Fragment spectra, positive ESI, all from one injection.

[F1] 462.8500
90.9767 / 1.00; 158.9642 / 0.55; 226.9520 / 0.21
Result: Reads as salt cluster ion (C4H8O10Cl2Na6K+). (p = 0.87). Retention time: 464 s.

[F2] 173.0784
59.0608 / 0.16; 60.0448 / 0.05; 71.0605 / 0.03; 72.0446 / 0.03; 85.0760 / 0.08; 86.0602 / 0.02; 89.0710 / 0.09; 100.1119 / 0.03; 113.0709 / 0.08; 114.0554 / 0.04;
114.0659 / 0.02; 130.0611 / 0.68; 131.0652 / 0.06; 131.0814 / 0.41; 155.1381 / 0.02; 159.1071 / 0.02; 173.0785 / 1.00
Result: Low-mass fragments fit 131.0814 C5H11N2O2+, 114.0554 C5H8NO2+, 113.0709 C5H9N2O+. Retention time: 457 s.

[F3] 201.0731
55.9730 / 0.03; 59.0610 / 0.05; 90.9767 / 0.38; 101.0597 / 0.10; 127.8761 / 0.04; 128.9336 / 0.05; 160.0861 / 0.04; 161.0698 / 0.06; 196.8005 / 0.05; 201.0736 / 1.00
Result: Ion formula probably C7H14NaO5+. A better scan would help confirm this. Retention time: 458 s.

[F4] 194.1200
58.0656 / 0.19 (C3H8N+); 59.0606 / 0.02; 89.0594 / 0.07; 94.0648 / 0.03 (C6H8N+); 111.0911 / 0.05; 124.0863 / 0.02; 135.0441 / 0.62 (C8H7O2+ loss of C3H9N); 135.0919 / 0.11; 135.1165 / 0.03 (C10H15+ loss of CHNO2); 136.0862 / 0.06;
151.0860 / 0.05; 152.0814 / 0.02; 152.0925 / 0.02; 152.1182 / 0.17; 153.1014 / 0.03; 176.0813 / 0.05; 177.1013 / 0.02; 194.1163 / 1.00 (C11H16NO2+ (precursor))
Result: Likely formula C11H15NO2 ([M+H]+, ion C11H16NO2+). (p = 0.86). Retention time: 452 s.

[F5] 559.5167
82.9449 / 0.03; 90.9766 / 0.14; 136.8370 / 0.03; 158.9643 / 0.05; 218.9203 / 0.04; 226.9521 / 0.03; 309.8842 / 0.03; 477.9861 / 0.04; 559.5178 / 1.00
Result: Likely inorganic or metal-containing ion. (p = 0.80). Retention time: 456 s.

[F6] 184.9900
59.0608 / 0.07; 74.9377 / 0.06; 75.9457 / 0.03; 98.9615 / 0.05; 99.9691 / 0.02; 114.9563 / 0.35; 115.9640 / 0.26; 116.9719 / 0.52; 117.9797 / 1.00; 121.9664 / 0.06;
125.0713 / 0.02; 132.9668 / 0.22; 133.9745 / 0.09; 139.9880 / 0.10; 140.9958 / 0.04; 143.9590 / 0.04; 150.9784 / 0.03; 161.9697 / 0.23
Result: Likely inorganic or metal-containing ion. (p = 0.80). Retention time: 465 s.

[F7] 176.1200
53.9484 / 0.01; 70.9785 / 0.01; 87.0441 / 0.01; 94.0652 / 0.02 (C6H8N+ loss of C4H6N2); 107.9668 / 0.10; 118.0861 / 0.02; 133.0759 / 0.02 (C8H9N2+ loss of C2H5N); 134.0708 / 0.03 (C7H8N3+ loss of C3H6); 135.0914 / 0.09 (C8H11N2+ loss of C2H3N); 136.0750 / 0.01;
136.0871 / 0.03 (C7H10N3+ loss of C3H4); 136.0996 / 0.06 (C8H12N2+•); 149.1075 / 0.03 (C9H13N2+ loss of HCN); 158.0720 / 0.02; 159.0914 / 0.05 (C10H11N2+ loss of NH3); 161.0941 / 0.02; 176.1183 / 1.00 (C10H14N3+ (precursor))
Result: Ion formula probably C10H14N3+. (p = 0.84). Retention time: 452 s.

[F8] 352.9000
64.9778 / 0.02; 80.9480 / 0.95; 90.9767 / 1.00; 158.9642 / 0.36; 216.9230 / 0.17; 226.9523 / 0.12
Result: Likely inorganic or metal-containing ion. (p = 0.80). Retention time: 468 s.

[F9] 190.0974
66.0345 / 0.07 (C4H4N+); 73.0287 / 0.12; 84.0445 / 0.14 (C4H6NO+); 87.9772 / 0.13; 104.0083 / 0.21; 107.0604 / 0.37 (C6H7N2+ loss of C4H5NO); 108.9045 / 0.08; 118.0865 / 0.06; 125.0711 / 0.30 (C6H9N2O+ loss of C4H3N); 148.0867 / 0.16 (C8H10N3+ loss of C2H2O);
149.0715 / 0.03 (C8H9N2O+ loss of C2H3N); 149.0822 / 0.04; 149.1076 / 0.06; 149.9312 / 0.05; 162.1028 / 0.03 (C9H12N3+ loss of CO); 172.0869 / 0.09 (C10H10N3+ loss of H2O); 173.0833 / 0.06; 190.0961 / 1.00 (C10H12N3O+ (precursor))
Result: Ion formula probably C10H12N3O+. (p = 0.66). Retention time: 447 s.
Candidates for C10H11N3O [M+H]+, with the chance of each: Cc1cc(C)n2c(=O)cc(C)nc2n1 (in silico) (11%); none of these (89%)

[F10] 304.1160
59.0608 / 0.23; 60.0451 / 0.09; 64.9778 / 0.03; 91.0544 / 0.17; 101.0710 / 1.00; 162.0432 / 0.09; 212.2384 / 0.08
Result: Low-mass fragments fit 101.0710 C4H9N2O+, 91.0544 C7H7+, 60.0451 C2H6NO+, 59.0608 C2H7N2+. Possible markers: 91.0544 (benzyl or tropylium). Retention time: 454 s.

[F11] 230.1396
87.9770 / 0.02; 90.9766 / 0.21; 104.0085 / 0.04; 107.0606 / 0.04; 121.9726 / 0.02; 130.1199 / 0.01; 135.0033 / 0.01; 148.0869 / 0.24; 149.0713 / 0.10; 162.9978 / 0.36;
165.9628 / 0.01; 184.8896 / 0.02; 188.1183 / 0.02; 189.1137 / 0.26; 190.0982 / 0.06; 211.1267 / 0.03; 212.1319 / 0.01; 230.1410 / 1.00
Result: The ion is C12H16N5+. A better scan would help confirm this. Retention time: 459 s.

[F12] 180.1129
59.0609 / 0.13 (C2H7N2+); 97.0762 / 0.10 (C5H9N2+ loss of C4H5NO); 116.9720 / 0.76; 121.0761 / 0.15 (C7H9N2+ loss of C2H5NO); 124.0870 / 0.05 (C6H10N3+ loss of C3H4O); 126.0663 / 0.05 (C5H8N3O+ loss of C4H6); 137.1071 / 0.05 (C8H13N2+ loss of HNCO); 138.0921 / 0.07 (C8H12NO+ loss of CH2N2); 138.1024 / 0.51 (C7H12N3+ loss of C2H2O); 139.0864 / 0.16 (C7H11N2O+ loss of C2H3N);
139.0977 / 0.10; 139.1228 / 0.05; 139.9882 / 0.28; 140.0690 / 0.05; 152.1181 / 0.09 (C8H14N3+ loss of CO); 162.1029 / 0.11 (C9H12N3+ loss of H2O); 163.0867 / 0.10 (C9H11N2O+ loss of NH3); 180.1131 / 1.00 (C9H14N3O+ (precursor))
Result: Likely formula C9H13N3O ([M+H]+, ion C9H14N3O+). (p = 0.73). Retention time: 452 s.

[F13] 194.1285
58.0656 / 0.24 (C3H8N+); 59.0609 / 0.19 (C2H7N2+); 89.0600 / 0.38; 93.0699 / 0.07 (C7H9+); 111.0918 / 0.10 (C6H11N2+ loss of C4H5NO); 126.0664 / 0.07 (C5H8N3O+ loss of C5H8); 135.0441 / 1.00; 135.0915 / 0.34 (C8H11N2+ loss of C2H5NO); 135.1166 / 0.10; 136.0759 / 0.11 (C8H10NO+ loss of C2H6N2);
136.0868 / 0.18 (C7H10N3+ loss of C3H6O); 151.1235 / 0.09 (C9H15N2+ loss of HNCO); 152.0816 / 0.22 (C7H10N3O+ loss of C3H6); 152.1183 / 0.58 (C8H14N3+ loss of C2H2O); 153.0638 / 0.09; 153.1028 / 0.13 (C8H13N2O+ loss of C2H3N); 176.0821 / 0.19; 194.1305 / 0.66 (C10H16N3O+ (precursor))
Result: Ion formula probably C10H16N3O+. A better scan would help confirm this. (p = 0.71). Retention time: 468 s.

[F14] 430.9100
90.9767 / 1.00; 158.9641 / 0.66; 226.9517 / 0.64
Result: Likely inorganic or metal-containing ion. (p = 0.80). Retention time: 455 s.

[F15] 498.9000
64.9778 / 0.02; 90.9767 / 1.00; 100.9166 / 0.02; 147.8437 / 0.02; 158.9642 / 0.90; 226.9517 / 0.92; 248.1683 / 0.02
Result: Reads as salt cluster ion (C7H3O10F6Na6+). (p = 0.96). Retention time: 455 s.

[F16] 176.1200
94.0653 / 0.02 (C6H8N+ loss of C4H6N2); 95.0598 / 0.01 (C5H7N2+ loss of C5H7N); 107.9667 / 0.07; 108.0808 / 0.01 (C7H10N+ loss of C3H4N2); 118.0864 / 0.06; 133.0754 / 0.02 (C8H9N2+ loss of C2H5N); 134.0713 / 0.02 (C7H8N3+ loss of C3H6); 135.0555 / 0.01; 135.0916 / 0.09 (C8H11N2+ loss of C2H3N); 136.0869 / 0.03 (C7H10N3+ loss of C3H4);
136.0990 / 0.04 (C8H12N2+•); 137.0949 / 0.02; 158.0713 / 0.02; 158.0964 / 0.01; 159.0658 / 0.02; 159.0916 / 0.05 (C10H11N2+ loss of NH3); 161.0941 / 0.01; 176.1181 / 1.00 (C10H14N3+ (precursor))
Result: Ion formula probably C10H14N3+. (p = 0.89). Retention time: 462 s.

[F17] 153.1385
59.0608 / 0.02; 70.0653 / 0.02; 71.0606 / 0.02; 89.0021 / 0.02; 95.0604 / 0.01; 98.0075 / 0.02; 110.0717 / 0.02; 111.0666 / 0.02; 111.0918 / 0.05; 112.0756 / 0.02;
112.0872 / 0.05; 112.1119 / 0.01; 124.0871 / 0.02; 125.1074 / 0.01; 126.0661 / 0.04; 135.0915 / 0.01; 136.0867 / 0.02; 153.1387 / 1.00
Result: Ion formula probably C9H17N2+. Retention time: 452 s.

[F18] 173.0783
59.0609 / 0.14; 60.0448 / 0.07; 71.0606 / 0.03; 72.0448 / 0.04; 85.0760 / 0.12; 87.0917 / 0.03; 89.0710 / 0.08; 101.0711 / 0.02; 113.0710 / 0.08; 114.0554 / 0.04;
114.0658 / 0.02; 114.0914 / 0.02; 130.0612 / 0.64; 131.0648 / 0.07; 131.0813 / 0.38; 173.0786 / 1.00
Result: Low-mass fragments fit 131.0813 C5H11N2O2+, 114.0554 C5H8NO2+, 113.0710 C5H9N2O+, 71.0606 C3H7N2+. Retention time: 468 s.

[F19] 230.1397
90.9771 / 0.02; 107.0610 / 0.02 (C6H7N2+); 118.9499 / 0.02; 121.9733 / 0.04; 124.0875 / 0.01 (C6H10N3+); 143.1440 / 0.01; 148.0870 / 0.30 (C8H10N3+ loss of C4H6N2); 149.0710 / 0.08; 162.0020 / 0.01; 162.9986 / 0.08;
165.9637 / 0.05; 172.0878 / 0.01 (C10H10N3+ loss of C2H6N2); 188.1182 / 0.02 (C11H14N3+ loss of CH2N2); 189.1140 / 0.27 (C10H13N4+ loss of C2H3N); 190.0986 / 0.05; 211.1278 / 0.06; 213.1150 / 0.02; 230.1413 / 1.00 (C12H16N5+ (precursor))
Result: Ion formula probably C12H16N5+. Class: Diazines. (p = 0.81). Retention time: 448 s.

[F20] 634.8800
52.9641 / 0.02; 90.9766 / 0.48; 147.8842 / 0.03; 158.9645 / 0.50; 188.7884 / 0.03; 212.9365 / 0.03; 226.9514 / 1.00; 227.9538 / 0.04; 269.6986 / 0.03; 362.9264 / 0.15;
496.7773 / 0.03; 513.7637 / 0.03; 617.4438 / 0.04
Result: Likely inorganic or metal-containing ion. (p = 0.80). Retention time: 475 s.

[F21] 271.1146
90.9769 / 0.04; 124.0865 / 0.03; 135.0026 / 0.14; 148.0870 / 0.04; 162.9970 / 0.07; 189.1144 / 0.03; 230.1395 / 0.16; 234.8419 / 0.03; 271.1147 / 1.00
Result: Likely inorganic or metal-containing ion. A better scan would help confirm this. (p = 0.78). Retention time: 454 s.

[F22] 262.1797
57.0705 / 0.09 (C4H9+); 58.0656 / 0.27 (C3H8N+); 59.0608 / 0.30; 120.9725 / 0.02; 149.0588 / 0.03 (C9H9O2+); 189.0908 / 0.04 (C12H13O2+ loss of C4H11N); 212.1222 / 0.02; 245.1544 / 0.03 (C16H21O2+ loss of NH3); 262.1799 / 1.00 (C16H24NO2+ (precursor))
Result: Ion formula probably C16H24NO2+. A better scan would help confirm this. (p = 0.84). Retention time: 449 s.
Candidates for C16H25NO3 [M+H-H2O]+, with the chance of each: Axomadol, COc1cccc(C2(O)CC(O)CCC2CN(C)C)c1 (30%); none of these (70%)

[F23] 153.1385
59.0608 / 0.02 (C2H7N2+ loss of C7H10); 70.0655 / 0.02 (C4H8N+ loss of C5H9N); 71.0607 / 0.02 (C3H7N2+ loss of C6H10); 89.0020 / 0.01; 94.0652 / 0.01 (C6H8N+ loss of C3H9N); 95.0603 / 0.02 (C5H7N2+ loss of C4H10); 108.0806 / 0.02 (C7H10N+ loss of C2H7N); 110.0713 / 0.02; 111.0669 / 0.02; 111.0917 / 0.06 (C6H11N2+ loss of C3H6);
112.0760 / 0.02; 112.0871 / 0.04; 112.1120 / 0.02 (C7H14N+ loss of C2H3N); 125.1074 / 0.01 (C7H13N2+ loss of C2H4); 126.0662 / 0.04; 135.0916 / 0.02; 136.0869 / 0.02; 153.1387 / 1.00 (C9H17N2+ (precursor))
Result: Ion formula probably C9H17N2+. (p = 0.85). Retention time: 462 s.

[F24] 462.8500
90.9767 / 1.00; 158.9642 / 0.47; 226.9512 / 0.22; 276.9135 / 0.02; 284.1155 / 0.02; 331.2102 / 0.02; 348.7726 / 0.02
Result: Reads as salt cluster ion (C4H8O10Cl2Na6K+). (p = 0.87). Retention time: 454 s.

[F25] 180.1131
59.0609 / 0.12 (C2H7N2+); 70.0655 / 0.05 (C4H8N+); 97.0760 / 0.09 (C5H9N2+ loss of C4H5NO); 98.0602 / 0.05 (C5H8NO+ loss of C4H6N2); 116.9718 / 0.52; 121.0762 / 0.15 (C7H9N2+ loss of C2H5NO); 122.0601 / 0.09 (C7H8NO+ loss of C2H6N2); 137.1074 / 0.10 (C8H13N2+ loss of HNCO); 138.0913 / 0.08 (C8H12NO+ loss of CH2N2); 138.1027 / 0.42 (C7H12N3+ loss of C2H2O);
139.0866 / 0.14 (C7H11N2O+ loss of C2H3N); 139.0977 / 0.14; 139.9879 / 0.31; 152.1183 / 0.08 (C8H14N3+ loss of CO); 162.1028 / 0.14 (C9H12N3+ loss of H2O); 163.0867 / 0.08 (C9H11N2O+ loss of NH3); 164.0815 / 0.09 (C8H10N3O+ loss of CH4); 180.1127 / 1.00 (C9H14N3O+ (precursor))
Result: Likely formula C9H13N3O ([M+H]+, ion C9H14N3O+). (p = 0.73). Retention time: 473 s.

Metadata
Source given for the study: environmental samples
Instrument: Q Exactive
Preparation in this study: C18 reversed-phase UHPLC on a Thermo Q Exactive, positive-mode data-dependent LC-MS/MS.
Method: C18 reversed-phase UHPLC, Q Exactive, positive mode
Data set: EMP 500 Metabolomics
